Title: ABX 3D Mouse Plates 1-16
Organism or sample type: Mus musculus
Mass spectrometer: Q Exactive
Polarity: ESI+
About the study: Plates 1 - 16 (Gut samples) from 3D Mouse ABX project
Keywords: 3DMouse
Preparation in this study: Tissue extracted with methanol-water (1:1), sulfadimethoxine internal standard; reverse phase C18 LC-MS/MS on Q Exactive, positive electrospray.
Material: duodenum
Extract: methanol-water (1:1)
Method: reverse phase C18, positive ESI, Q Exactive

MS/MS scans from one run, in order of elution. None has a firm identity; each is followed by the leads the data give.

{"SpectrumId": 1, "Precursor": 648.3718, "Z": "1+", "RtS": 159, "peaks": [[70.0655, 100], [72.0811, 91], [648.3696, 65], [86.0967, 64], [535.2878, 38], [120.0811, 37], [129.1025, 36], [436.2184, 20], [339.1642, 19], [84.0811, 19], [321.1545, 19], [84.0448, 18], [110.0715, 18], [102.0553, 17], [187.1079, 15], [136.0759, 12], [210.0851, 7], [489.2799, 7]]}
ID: Tentative composition C29H51N7NaO8+. This ion alone may not settle the call.
Peak assignments: 70.0655: C4H8N+; 72.0811: C4H10N+; 84.0448: C4H6NO+; 84.0811: C5H10N+; 86.0967: C5H12N+; 102.0553: C4H8NO2+; 110.0715: C5H8N3+; 120.0811: C8H10N+; 136.0759: C8H10NO+; 187.1079: C8H15N2O3+; 210.0851: C7H13N3NaO3+; 339.1642: C13H24N4NaO5+; 489.2799: C22H38N6NaO5+; 648.3696: C29H51N7NaO8+ precursor

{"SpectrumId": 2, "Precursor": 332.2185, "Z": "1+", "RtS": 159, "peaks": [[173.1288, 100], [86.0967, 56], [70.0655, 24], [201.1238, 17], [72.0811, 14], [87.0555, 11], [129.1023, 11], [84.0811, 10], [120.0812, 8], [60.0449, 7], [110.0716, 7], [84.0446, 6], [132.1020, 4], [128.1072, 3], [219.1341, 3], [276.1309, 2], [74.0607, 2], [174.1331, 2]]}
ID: Tentatively Ser-Ile-Leu, CCC(C)C(NC(=O)C(N)CO)C(=O)NC(CC(C)C)C(=O)O or a related isomer (C15H29N3O5, [M+H]+). Likely class: Carboxylic acids and derivatives.
Peak assignments: 60.0449: C2H6NO+; 70.0655: C4H8N+; 72.0811: C4H10N+; 84.0446: C4H6NO+; 84.0811: C5H10N+; 86.0967: C5H12N+; 87.0555: C3H7N2O+; 110.0716: C5H8N3+; 120.0812: C8H10N+; 173.1288: C8H17N2O2+; 201.1238: C9H17N2O3+
Possible structures for C15H29N3O5 [M+H]+ (probability): 0.16 Ser-Ile-Ile, CCC(C)C(NC(=O)C(NC(=O)C(N)CO)C(C)CC)C(=O)O; 0.10 Ser-Ile-Leu, CCC(C)C(NC(=O)C(N)CO)C(=O)NC(CC(C)C)C(=O)O; 0.04 Ser-Leu-Leu, CC(C)CC(NC(=O)C(CC(C)C)NC(=O)C(N)CO)C(=O)O; 0.04 Ser-Leu-Ile, CCC(C)C(NC(=O)C(CC(C)C)NC(=O)C(N)CO)C(=O)O; 0.66 something else

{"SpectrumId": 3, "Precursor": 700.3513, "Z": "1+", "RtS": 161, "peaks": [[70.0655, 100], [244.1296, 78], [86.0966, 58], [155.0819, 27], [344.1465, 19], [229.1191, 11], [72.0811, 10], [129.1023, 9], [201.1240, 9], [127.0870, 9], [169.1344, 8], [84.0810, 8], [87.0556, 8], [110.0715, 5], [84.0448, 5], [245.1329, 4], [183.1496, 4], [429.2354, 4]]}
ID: Ion C30H50N7O12+, likely [M+H]+ of C30H49N7O12; structure open.
Peak assignments: 70.0655: C4H8N+; 72.0811: C4H10N+; 84.0448: C4H6NO+; 84.0810: C5H10N+; 86.0966: C5H12N+; 87.0556: C3H7N2O+; 110.0715: C5H8N3+; 127.0870: C6H11N2O+; 155.0819: C7H11N2O2+; 169.1344: C9H17N2O+; 183.1496: C10H19N2O+; 201.1240: C9H17N2O3+; 244.1296: C10H18N3O4+

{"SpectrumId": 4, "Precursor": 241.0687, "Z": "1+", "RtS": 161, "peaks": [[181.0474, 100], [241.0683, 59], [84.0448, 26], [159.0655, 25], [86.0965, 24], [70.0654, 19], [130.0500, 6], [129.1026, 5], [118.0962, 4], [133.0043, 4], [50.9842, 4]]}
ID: Neutral losses: C2H4O2 to 181.0474. By mass alone: 159.0655 C7H11O4+, 130.0500 C5H8NO3+, 84.0448 C4H6NO+, 70.0654 C4H8N+. No formula scored well. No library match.

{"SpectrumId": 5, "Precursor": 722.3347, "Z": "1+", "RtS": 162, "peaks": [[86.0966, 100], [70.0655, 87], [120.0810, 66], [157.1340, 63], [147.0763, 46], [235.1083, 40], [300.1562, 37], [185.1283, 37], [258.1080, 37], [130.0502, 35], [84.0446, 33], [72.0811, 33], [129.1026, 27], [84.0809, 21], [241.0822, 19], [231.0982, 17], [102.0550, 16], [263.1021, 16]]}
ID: Ion C30H49N7NaO12+, likely [M+Na]+ of C30H49N7O12; structure open. This ion alone may not settle the call.
Peak assignments: 70.0655: C4H8N+; 72.0811: C4H10N+; 84.0446: C4H6NO+; 84.0809: C5H10N+; 86.0966: C5H12N+; 102.0550: C4H8NO2+; 120.0810: C8H10N+; 130.0502: C5H8NO3+; 147.0763: C5H11N2O3+; 157.1340: C8H17N2O+; 185.1283: C9H17N2O2+; 235.1083: C12H15N2O3+; 241.0822: C10H13N2O5+

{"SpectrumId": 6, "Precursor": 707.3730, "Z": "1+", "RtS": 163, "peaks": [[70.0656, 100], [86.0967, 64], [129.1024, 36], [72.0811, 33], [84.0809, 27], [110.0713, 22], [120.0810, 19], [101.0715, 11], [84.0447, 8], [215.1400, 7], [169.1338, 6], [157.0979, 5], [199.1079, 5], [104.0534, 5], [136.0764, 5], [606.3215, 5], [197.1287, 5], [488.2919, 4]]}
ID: Tentative composition C30H52N8NaO10+. This ion alone may not settle the call.
Peak assignments: 70.0656: C4H8N+; 72.0811: C4H10N+; 84.0447: C4H6NO+; 84.0809: C5H10N+; 86.0967: C5H12N+; 101.0715: C4H9N2O+; 110.0713: C5H8N3+; 120.0810: C8H10N+; 136.0764: C8H10NO+; 157.0979: C7H13N2O2+; 169.1338: C9H17N2O+; 197.1287: C10H17N2O2+; 199.1079: C9H15N2O3+; 606.3215: C26H45N7NaO8+

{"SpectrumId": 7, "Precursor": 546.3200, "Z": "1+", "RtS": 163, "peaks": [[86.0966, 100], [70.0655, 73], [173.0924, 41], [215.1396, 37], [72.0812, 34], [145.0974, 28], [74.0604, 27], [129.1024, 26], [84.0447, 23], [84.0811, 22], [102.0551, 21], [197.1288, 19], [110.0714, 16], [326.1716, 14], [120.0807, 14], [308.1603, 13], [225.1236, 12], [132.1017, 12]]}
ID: By mass alone: 173.0924 C7H13N2O3+, 145.0974 C6H13N2O2+, 132.1017 C6H14NO2+, 120.0807 C8H10N+, 110.0714 C5H8N3+, 102.0551 C4H8NO2+, 86.0966 C5H12N+, 84.0811 C5H10N+, 84.0447 C4H6NO+, 74.0604 C3H8NO+, 72.0812 C4H10N+, 70.0655 C4H8N+. No formula scored well. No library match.

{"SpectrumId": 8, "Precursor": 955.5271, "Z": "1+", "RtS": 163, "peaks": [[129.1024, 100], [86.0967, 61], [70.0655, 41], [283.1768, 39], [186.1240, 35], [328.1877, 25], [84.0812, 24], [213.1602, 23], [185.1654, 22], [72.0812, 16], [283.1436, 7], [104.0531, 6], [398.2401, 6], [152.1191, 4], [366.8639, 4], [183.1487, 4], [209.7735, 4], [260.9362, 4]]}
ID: By mass alone: 86.0967 C5H12N+, 84.0812 C5H10N+, 72.0812 C4H10N+, 70.0655 C4H8N+. No formula scored well. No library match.

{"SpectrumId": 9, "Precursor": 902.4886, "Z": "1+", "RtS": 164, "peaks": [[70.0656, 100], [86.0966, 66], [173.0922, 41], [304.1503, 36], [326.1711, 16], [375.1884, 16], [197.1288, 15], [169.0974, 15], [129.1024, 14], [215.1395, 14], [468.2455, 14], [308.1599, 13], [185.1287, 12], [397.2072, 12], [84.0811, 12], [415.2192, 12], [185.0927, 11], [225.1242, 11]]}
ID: Tentative composition C39H68N9O15+.
Peak assignments: 70.0656: C4H8N+; 84.0811: C5H10N+; 86.0966: C5H12N+; 169.0974: C8H13N2O2+; 173.0922: C7H13N2O3+; 185.0927: C8H13N2O3+; 185.1287: C9H17N2O2+; 197.1288: C10H17N2O2+; 215.1395: C10H19N2O3+; 225.1242: C11H17N2O3+; 304.1503: C12H22N3O6+; 308.1599: C15H22N3O4+; 326.1711: C15H24N3O5+

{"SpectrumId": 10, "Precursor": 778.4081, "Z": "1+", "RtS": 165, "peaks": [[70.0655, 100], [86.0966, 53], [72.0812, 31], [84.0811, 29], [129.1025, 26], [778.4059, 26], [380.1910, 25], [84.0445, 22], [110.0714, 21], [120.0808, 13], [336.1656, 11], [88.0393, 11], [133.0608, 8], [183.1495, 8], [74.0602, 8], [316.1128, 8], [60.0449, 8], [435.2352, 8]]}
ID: By mass alone: 120.0808 C8H10N+, 110.0714 C5H8N3+, 88.0393 C3H6NO2+, 86.0966 C5H12N+, 84.0811 C5H10N+, 84.0445 C4H6NO+, 74.0602 C3H8NO+, 72.0812 C4H10N+, 70.0655 C4H8N+, 60.0449 C2H6NO+. No formula scored well. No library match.

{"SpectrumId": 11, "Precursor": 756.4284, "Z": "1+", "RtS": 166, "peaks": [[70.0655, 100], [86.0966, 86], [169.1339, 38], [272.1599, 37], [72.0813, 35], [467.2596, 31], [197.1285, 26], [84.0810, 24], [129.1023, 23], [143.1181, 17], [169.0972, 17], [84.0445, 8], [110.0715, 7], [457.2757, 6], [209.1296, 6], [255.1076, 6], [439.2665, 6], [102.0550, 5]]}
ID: By mass alone: 169.1339 C9H17N2O+, 169.0972 C8H13N2O2+, 143.1181 C7H15N2O+, 110.0715 C5H8N3+, 102.0550 C4H8NO2+, 86.0966 C5H12N+, 84.0810 C5H10N+, 84.0445 C4H6NO+, 72.0813 C4H10N+, 70.0655 C4H8N+. Candidate ion formulas, none certain: C37H62N3O13+ (95% of fragment height). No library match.

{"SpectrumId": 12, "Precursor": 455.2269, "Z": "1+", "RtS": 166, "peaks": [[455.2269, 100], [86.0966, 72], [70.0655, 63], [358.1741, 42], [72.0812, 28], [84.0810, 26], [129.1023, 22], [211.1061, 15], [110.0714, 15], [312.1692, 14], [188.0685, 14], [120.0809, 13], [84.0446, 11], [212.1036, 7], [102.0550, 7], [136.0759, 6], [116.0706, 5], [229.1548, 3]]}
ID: Ion C22H32N4NaO5+, likely [M+Na]+ of C22H32N4O5; structure open.
Peak assignments: 70.0655: C4H8N+; 72.0812: C4H10N+; 84.0446: C4H6NO+; 84.0810: C5H10N+; 86.0966: C5H12N+; 102.0550: C4H8NO2+; 110.0714: C5H8N3+; 116.0706: C5H10NO2+; 120.0809: C8H10N+; 136.0759: C8H10NO+; 188.0685: C9H11NNaO2+; 211.1061: C8H16N2NaO3+; 212.1036: C9H14N3O3+; 229.1548: C11H21N2O3+; 312.1692: C16H23N3NaO2+; 358.1741: C17H25N3NaO4+ loss of C5H7NO; 455.2269: C22H32N4NaO5+ precursor

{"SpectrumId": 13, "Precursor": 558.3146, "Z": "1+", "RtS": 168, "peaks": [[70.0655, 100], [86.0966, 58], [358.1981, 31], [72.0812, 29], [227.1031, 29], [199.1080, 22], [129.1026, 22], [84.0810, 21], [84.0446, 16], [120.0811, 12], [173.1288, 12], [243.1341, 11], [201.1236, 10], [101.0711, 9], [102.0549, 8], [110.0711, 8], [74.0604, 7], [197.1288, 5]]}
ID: Ion C25H44N5O9+, likely [M+H]+ of C25H43N5O9; structure open.
Peak assignments: 70.0655: C4H8N+; 72.0812: C4H10N+; 74.0604: C3H8NO+; 84.0446: C4H6NO+; 84.0810: C5H10N+; 86.0966: C5H12N+; 101.0711: C4H9N2O+; 102.0549: C4H8NO2+; 110.0711: C5H8N3+; 120.0811: C8H10N+; 173.1288: C8H17N2O2+; 197.1288: C10H17N2O2+; 199.1080: C9H15N2O3+; 201.1236: C9H17N2O3+; 227.1031: C10H15N2O4+; 243.1341: C11H19N2O4+; 358.1981: C16H28N3O6+

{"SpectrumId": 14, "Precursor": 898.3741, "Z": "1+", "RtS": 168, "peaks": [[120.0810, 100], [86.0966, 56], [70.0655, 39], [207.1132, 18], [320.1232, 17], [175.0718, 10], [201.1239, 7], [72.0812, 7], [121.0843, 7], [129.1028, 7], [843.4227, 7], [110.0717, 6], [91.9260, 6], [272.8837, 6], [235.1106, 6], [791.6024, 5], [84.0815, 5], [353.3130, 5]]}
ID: By mass alone: 120.0810 C8H10N+, 110.0717 C5H8N3+, 86.0966 C5H12N+, 84.0815 C5H10N+, 72.0812 C4H10N+, 70.0655 C4H8N+. No formula scored well. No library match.

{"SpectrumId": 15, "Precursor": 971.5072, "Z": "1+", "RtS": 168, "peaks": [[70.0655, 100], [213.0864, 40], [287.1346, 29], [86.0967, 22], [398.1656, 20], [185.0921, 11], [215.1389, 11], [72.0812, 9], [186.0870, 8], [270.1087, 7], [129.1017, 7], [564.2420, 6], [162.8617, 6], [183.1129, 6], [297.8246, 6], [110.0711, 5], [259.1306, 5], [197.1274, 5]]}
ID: By mass alone: 110.0711 C5H8N3+, 86.0967 C5H12N+, 72.0812 C4H10N+, 70.0655 C4H8N+. No formula scored well. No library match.

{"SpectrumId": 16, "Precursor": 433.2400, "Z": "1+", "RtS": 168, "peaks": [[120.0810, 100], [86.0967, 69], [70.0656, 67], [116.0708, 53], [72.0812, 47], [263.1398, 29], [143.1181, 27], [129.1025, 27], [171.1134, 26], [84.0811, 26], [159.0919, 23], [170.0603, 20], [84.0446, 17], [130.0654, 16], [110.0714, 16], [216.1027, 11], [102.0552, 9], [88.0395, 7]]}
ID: By mass alone: 171.1134 C8H15N2O2+, 159.0919 C10H11N2+, 143.1181 C7H15N2O+, 130.0654 C9H8N+, 120.0810 C8H10N+, 116.0708 C5H10NO2+, 110.0714 C5H8N3+, 102.0552 C4H8NO2+, 88.0395 C3H6NO2+, 86.0967 C5H12N+, 84.0811 C5H10N+, 84.0446 C4H6NO+, 72.0812 C4H10N+, 70.0656 C4H8N+. Candidate ion formulas, none certain: C17H33N6O7+ (100% of fragment height). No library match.

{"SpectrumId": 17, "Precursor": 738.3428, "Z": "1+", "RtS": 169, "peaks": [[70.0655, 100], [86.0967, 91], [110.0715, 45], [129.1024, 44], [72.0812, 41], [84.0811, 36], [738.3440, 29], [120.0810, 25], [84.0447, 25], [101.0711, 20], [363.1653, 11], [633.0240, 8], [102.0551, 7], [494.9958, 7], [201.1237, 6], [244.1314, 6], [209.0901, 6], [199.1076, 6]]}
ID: Tentative composition C34H49N7NaO10+. This ion alone may not settle the call.
Peak assignments: 70.0655: C4H8N+; 72.0812: C4H10N+; 84.0447: C4H6NO+; 84.0811: C5H10N+; 86.0967: C5H12N+; 101.0711: C4H9N2O+; 102.0551: C4H8NO2+; 110.0715: C5H8N3+; 120.0810: C8H10N+; 199.1076: C9H15N2O3+; 201.1237: C9H17N2O3+; 209.0901: C8H14N2NaO3+; 738.3440: C34H49N7NaO10+ precursor

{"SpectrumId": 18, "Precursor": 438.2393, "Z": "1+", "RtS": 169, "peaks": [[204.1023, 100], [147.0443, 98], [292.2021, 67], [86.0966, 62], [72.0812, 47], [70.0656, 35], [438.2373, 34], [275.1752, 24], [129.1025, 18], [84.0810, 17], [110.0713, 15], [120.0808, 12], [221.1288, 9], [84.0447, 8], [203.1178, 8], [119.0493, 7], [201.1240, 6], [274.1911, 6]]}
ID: [M+H]+ of C25H31N3O4; best candidate, uncertain: Dicoumaroyl Spermidine, O=C(C=Cc1ccc(O)cc1)NCCCCNCCCNC(=O)C=Cc1ccc(O)cc1.
Peak assignments: 70.0656: C4H8N+; 72.0812: C4H10N+; 84.0447: C4H6NO+; 84.0810: C5H10N+; 86.0966: C5H12N+; 110.0713: C5H8N3+; 119.0493: C8H7O+; 120.0808: C8H10N+; 147.0443: C9H7O2+; 201.1240: C9H17N2O3+; 203.1178: C12H15N2O+; 204.1023: C12H14NO2+; 221.1288: C12H17N2O2+; 274.1911: C16H24N3O+; 275.1752: C16H23N2O2+; 292.2021: C16H26N3O2+; 438.2373: C25H32N3O4+ precursor
Possible structures for C25H31N3O4 [M+H]+ (probability): 0.51 Dicoumaroyl Spermidine, O=C(C=Cc1ccc(O)cc1)NCCCCNCCCNC(=O)C=Cc1ccc(O)cc1; 0.09 O=C1CC(c2ccc(O)cc2)NCCCN(C(=O)C=Cc2ccc(O)cc2)CCCCN1; 0.03 O=C1CC(c2ccc(O)cc2)NCCCCN(C(=O)C=Cc2ccc(O)cc2)CCCN1 (in silico); 0.37 something else

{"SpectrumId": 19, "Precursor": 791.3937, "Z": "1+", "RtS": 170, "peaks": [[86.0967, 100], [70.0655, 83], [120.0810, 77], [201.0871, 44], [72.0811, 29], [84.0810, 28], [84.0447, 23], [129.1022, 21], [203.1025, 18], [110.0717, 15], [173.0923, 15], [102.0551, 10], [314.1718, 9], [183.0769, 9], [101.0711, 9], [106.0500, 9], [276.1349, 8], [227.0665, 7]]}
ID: Ion C36H55N8O12+, likely [M+H]+ of C36H54N8O12; structure open. This scan alone may not settle the call.
Peak assignments: 70.0655: C4H8N+; 72.0811: C4H10N+; 84.0447: C4H6NO+; 84.0810: C5H10N+; 86.0967: C5H12N+; 101.0711: C4H9N2O+; 102.0551: C4H8NO2+; 106.0500: C3H8NO3+; 110.0717: C5H8N3+; 120.0810: C8H10N+; 173.0923: C7H13N2O3+; 183.0769: C8H11N2O3+; 201.0871: C8H13N2O4+; 203.1025: C8H15N2O4+; 227.0665: C9H11N2O5+; 276.1349: C14H18N3O3+

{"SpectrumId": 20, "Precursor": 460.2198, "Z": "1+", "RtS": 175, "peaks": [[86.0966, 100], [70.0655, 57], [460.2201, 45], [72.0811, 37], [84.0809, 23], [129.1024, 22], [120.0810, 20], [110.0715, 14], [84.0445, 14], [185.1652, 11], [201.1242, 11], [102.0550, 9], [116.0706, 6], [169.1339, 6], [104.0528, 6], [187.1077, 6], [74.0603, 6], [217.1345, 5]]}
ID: Ion C25H31N3NaO4+, likely [M+Na]+ of C25H31N3O4; structure open.
Peak assignments: 70.0655: C4H8N+; 72.0811: C4H10N+; 74.0603: C3H8NO+; 84.0445: C4H6NO+; 84.0809: C5H10N+; 86.0966: C5H12N+; 102.0550: C4H8NO2+; 110.0715: C5H8N3+; 116.0706: C5H10NO2+; 120.0810: C8H10N+; 169.1339: C9H17N2O+; 185.1652: C10H21N2O+; 187.1077: C8H15N2O3+; 201.1242: C9H17N2O3+; 217.1345: C13H17N2O+; 460.2201: C25H31N3NaO4+ precursor
Possible structures for C25H31N3O4 [M+Na]+ (probability): 0.14 Dicoumaroyl Spermidine, O=C(C=Cc1ccc(O)cc1)NCCCCNCCCNC(=O)C=Cc1ccc(O)cc1; 0.13 O=C1CC(c2ccc(O)cc2)NCCCN(C(=O)C=Cc2ccc(O)cc2)CCCCN1; 0.08 Lunarine, O=C1CCC23C=CC(=O)NCCCCNCCCNC(=O)C=Cc4ccc(c2c4)OC3C1; 0.65 something else

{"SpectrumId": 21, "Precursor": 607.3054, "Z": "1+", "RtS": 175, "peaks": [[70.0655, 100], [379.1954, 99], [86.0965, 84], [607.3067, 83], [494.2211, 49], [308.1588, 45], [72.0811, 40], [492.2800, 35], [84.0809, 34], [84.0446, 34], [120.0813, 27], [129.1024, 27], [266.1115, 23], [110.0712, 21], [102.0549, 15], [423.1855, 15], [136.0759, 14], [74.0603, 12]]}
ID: Ion C26H44N6NaO9+, likely [M+Na]+ of C26H44N6O9; structure open. Likely class: Polypeptides. This ion alone may not settle the call.
Peak assignments: 70.0655: C4H8N+; 72.0811: C4H10N+; 74.0603: C3H8NO+; 84.0446: C4H6NO+; 84.0809: C5H10N+; 86.0965: C5H12N+; 102.0549: C4H8NO2+; 110.0712: C5H8N3+; 120.0813: C8H10N+; 136.0759: C8H10NO+; 266.1115: C10H17N3NaO4+; 308.1588: C13H23N3NaO4+; 492.2800: C22H39N5NaO6+; 494.2211: C20H33N5NaO8+; 607.3067: C26H44N6NaO9+ precursor

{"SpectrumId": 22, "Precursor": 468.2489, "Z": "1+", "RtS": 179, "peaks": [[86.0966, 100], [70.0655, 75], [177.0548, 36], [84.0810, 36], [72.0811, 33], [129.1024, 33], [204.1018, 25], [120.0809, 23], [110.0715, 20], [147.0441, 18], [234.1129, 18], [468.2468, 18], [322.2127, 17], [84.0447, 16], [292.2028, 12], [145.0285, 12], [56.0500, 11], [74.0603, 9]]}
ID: Tentatively COc1cc(C=CC(=O)N(CCCCN)CCCNC(=O)C=Cc2ccc(O)cc2)ccc1O or a related isomer (C26H33N3O5, [M+H]+).
Peak assignments: 56.0500: C3H6N+; 70.0655: C4H8N+; 72.0811: C4H10N+; 74.0603: C3H8NO+; 84.0447: C4H6NO+; 84.0810: C5H10N+; 86.0966: C5H12N+; 110.0715: C5H8N3+; 120.0809: C8H10N+; 145.0285: C9H5O2+; 147.0441: C9H7O2+; 177.0548: C10H9O3+; 204.1018: C12H14NO2+; 234.1129: C13H16NO3+; 292.2028: C16H26N3O2+; 322.2127: C17H28N3O3+; 468.2468: C26H34N3O5+ precursor
Possible structures for C26H33N3O5 [M+H]+ (probability): 0.08 COc1cc(C=CC(=O)N(CCCCN)CCCNC(=O)C=Cc2ccc(O)cc2)ccc1O; 0.07 COc1cc(C=CC(=O)NCCCCNCCCNC(=O)C=Cc2ccc(O)cc2)ccc1O; 0.06 COc1cc(C=CC(=O)NCCCN(CCCCN)C(=O)C=Cc2ccc(O)cc2)ccc1O; 0.06 COc1cc(C=CC(=O)NCCCNCCCCNC(=O)C=Cc2ccc(O)cc2)ccc1O; 0.73 something else

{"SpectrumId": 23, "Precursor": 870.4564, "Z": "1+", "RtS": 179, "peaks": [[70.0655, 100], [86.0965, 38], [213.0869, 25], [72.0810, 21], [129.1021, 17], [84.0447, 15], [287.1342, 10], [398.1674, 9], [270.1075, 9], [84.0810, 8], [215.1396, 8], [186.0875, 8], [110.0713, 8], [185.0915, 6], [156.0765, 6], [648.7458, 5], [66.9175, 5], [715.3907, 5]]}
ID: Tentative composition C38H64N9O14+.
Peak assignments: 70.0655: C4H8N+; 72.0810: C4H10N+; 84.0447: C4H6NO+; 84.0810: C5H10N+; 86.0965: C5H12N+; 110.0713: C5H8N3+; 156.0765: C6H10N3O2+; 185.0915: C8H13N2O3+; 186.0875: C7H12N3O3+; 213.0869: C9H13N2O4+; 215.1396: C10H19N2O3+

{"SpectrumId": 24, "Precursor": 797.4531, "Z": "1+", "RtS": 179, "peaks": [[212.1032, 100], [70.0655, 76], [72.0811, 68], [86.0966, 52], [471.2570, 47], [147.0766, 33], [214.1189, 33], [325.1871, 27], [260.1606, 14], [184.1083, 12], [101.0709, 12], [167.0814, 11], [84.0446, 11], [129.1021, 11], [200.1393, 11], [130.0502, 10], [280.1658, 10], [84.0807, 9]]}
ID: Ion C35H61N10O11+, likely [M+H]+ of C35H60N10O11; structure open. Likely class: Polypeptides.
Peak assignments: 70.0655: C4H8N+; 72.0811: C4H10N+; 84.0446: C4H6NO+; 84.0807: C5H10N+; 86.0966: C5H12N+; 101.0709: C4H9N2O+; 130.0502: C5H8NO3+; 147.0766: C5H11N2O3+; 167.0814: C8H11N2O2+; 184.1083: C8H14N3O2+; 200.1393: C9H18N3O2+; 212.1032: C9H14N3O3+; 214.1189: C9H16N3O3+; 260.1606: C11H22N3O4+; 280.1658: C14H22N3O3+

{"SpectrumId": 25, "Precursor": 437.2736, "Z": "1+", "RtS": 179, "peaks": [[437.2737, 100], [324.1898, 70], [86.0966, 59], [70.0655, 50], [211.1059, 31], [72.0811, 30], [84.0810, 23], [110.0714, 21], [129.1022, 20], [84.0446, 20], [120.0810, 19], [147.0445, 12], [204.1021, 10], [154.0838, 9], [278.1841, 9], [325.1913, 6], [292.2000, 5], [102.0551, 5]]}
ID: Ion C20H38N4NaO5+, likely [M+Na]+ of C20H38N4O5; structure open. This scan alone may not settle the call.
Peak assignments: 70.0655: C4H8N+; 72.0811: C4H10N+; 84.0446: C4H6NO+; 84.0810: C5H10N+; 86.0966: C5H12N+; 102.0551: C4H8NO2+; 110.0714: C5H8N3+; 120.0810: C8H10N+; 147.0445: C9H7O2+; 154.0838: C6H13NNaO2+; 204.1021: C12H14NO2+; 211.1059: C8H16N2NaO3+; 278.1841: C13H25N3NaO2+; 292.2000: C14H27N3NaO2+; 324.1898: C14H27N3NaO4+; 437.2737: C20H38N4NaO5+ precursor
